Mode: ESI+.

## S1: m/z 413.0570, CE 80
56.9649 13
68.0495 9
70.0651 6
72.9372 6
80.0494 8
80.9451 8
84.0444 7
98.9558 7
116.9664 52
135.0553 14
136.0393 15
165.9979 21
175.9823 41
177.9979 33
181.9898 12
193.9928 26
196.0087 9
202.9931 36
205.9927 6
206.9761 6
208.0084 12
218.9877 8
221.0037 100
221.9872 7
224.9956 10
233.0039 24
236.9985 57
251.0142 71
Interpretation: Small ions: 84.0444 C4H6NO+, 80.0494 C5H6N+, 70.0651 C4H8N+, 68.0495 C4H6N+. Formula: undetermined. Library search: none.

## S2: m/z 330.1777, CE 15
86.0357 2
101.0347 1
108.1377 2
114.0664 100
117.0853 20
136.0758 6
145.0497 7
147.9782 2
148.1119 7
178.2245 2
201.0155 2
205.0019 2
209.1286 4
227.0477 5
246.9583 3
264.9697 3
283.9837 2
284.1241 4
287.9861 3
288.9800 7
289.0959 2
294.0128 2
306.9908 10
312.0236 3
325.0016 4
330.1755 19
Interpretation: Small ions: 148.1119 C10H14N+, 136.0758 C8H10NO+, 114.0664 C4H8N3O+. Formula candidates: C13H24N5O5+ (43% of fragment height). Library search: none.

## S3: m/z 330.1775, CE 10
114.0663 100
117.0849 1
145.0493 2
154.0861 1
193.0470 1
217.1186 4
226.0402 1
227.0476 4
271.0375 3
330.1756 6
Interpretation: Small ions: 114.0663 C4H8N3O+. Formula candidates: C13H24N5O5+ (69% of fragment height). Top candidate: [M+H]+ of C13H23N5O5. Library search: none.

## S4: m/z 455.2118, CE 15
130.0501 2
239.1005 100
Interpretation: Ion formula C18H32N4NaO8+; adduct and structure open. Class: Carboxylic acids and derivatives. Estimated probability 0.99.
Peak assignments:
- 239.1005 C9H16N2NaO4+

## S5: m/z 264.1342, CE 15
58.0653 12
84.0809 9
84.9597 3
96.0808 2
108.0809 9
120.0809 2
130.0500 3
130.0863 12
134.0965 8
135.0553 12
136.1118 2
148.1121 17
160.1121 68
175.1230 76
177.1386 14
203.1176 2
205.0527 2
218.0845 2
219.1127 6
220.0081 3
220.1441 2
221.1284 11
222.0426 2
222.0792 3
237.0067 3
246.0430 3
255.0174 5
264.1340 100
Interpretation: Ion formula probably C13H18N3O3+. Estimated probability 0.53.
Peak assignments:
- 58.0653 C3H8N+
- 84.0809 C5H10N+
- 108.0809 C7H10N+
- 130.0500 C5H8NO3+
- 130.0863 C6H12NO2+
- 134.0965 C9H12N+
- 135.0553 C7H7N2O+
- 148.1121 C10H14N+
- 160.1121 C11H14N+
- 175.1230 C11H15N2+ loss of C2H3NO3
- 177.1386 C11H17N2+ loss of C2HNO3
- 219.1127 C12H15N2O2+ loss of CH3NO
- 221.1284 C12H17N2O2+ loss of HNCO
- 264.1340 precursor

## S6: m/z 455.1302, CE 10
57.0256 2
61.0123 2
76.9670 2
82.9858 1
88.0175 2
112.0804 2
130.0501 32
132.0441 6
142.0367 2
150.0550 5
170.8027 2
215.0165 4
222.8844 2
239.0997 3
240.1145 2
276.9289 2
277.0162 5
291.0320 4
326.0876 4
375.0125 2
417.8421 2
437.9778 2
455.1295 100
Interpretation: Ion formula probably C19H23N2O11+. This scan alone may not settle the call. Estimated probability 0.70.
Peak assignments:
- 130.0501 C5H8NO3+
- 132.0441 C8H6NO+
- 150.0550 C8H8NO2+
- 326.0876 C14H16NO8+
- 455.1295 precursor

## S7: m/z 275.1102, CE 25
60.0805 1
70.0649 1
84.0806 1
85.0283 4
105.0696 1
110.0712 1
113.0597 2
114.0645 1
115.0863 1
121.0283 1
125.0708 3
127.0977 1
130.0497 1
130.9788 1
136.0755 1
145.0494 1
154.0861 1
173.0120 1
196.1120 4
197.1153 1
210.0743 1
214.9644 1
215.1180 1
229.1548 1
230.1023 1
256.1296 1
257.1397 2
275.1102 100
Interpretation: Small ions: 154.0861 C8H12NO2+, 136.0755 C8H10NO+, 130.0497 C5H8NO3+, 127.0977 C5H11N4+, 125.0708 C6H9N2O+, 121.0283 C7H5O2+, 115.0863 C5H11N2O+, 113.0597 C6H9O2+, 110.0712 C5H8N3+, 105.0696 C8H9+, 85.0283 C4H5O2+, 84.0806 C5H10N+, 70.0649 C4H8N+, 60.0805 C3H10N+. Often a marker: 136.0755 (tyrosine immonium), 110.0712 (histidine immonium), 85.0283 (the acylcarnitine marker); isomers are possible. Formula: undetermined. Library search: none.

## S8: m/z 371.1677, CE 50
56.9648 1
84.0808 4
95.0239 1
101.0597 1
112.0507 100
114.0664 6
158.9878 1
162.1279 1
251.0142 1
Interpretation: Formula candidates: C14H23N6O6+ (84% of fragment height). Top candidate: [M+H]+ of C14H22N6O6. Assuming C14H23N6O6+: peaks explained: 114.0664 C4H8N3O+, 112.0507 C4H6N3O+. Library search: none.

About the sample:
Source given for the study: Homo sapiens
Data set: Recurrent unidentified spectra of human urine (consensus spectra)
